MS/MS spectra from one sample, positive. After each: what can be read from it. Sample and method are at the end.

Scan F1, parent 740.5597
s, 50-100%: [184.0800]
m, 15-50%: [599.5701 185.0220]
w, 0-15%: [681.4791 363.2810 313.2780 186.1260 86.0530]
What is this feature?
Tentative composition C42H79NO7P+. A better scan would help confirm this. It comes off at 1673 s.

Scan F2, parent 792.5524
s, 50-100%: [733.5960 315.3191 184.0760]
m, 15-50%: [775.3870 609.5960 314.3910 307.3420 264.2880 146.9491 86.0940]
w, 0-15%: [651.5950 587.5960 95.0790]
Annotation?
Tentative composition C45H79NO8P+. It comes off at 1672 s.

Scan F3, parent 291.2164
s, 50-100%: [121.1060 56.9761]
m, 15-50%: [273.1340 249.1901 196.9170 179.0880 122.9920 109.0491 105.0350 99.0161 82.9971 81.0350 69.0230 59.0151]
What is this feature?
No confident match or formula. It comes off at 1671 s.

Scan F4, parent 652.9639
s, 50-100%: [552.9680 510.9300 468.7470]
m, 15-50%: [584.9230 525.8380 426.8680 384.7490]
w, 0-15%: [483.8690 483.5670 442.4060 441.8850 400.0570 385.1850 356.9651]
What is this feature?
Reads as inorganic or metal-containing ion. (p = 0.65). It comes off at 1671 s.

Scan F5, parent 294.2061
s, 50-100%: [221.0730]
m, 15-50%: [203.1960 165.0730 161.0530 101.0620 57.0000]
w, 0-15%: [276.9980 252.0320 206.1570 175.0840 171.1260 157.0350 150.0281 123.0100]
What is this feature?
Tentative composition C17H28NO3+. Much of the strong signal is not assigned to this ion. It comes off at 1672 s.

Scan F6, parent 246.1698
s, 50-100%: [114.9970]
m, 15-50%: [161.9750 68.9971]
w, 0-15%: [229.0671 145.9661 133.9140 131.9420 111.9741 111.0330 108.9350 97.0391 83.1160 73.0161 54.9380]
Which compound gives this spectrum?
Tentative composition C12H24NO4+. Much of the strong signal is not assigned to this ion. It comes off at 1671 s.

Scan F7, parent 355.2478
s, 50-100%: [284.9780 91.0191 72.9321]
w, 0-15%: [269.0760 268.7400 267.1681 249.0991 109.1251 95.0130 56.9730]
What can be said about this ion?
Tentative composition C20H35O5+. Another ion of the same compound would help confirm this. Much of the strong signal is not assigned to this ion. It comes off at 1673 s.

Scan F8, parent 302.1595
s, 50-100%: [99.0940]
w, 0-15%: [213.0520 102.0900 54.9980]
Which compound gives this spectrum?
Tentative composition C14H24NO6+. A better scan would help confirm this. Much of the strong signal is not assigned to this ion. It comes off at 1673 s.

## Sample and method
Source: Homo sapiens
MS platform: Orbitrap Eclipse
This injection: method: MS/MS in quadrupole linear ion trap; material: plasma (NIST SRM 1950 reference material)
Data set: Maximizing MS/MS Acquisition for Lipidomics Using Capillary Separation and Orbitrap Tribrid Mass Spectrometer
Tags: lipidomics, nanoLC, tribrid instrument
Accession: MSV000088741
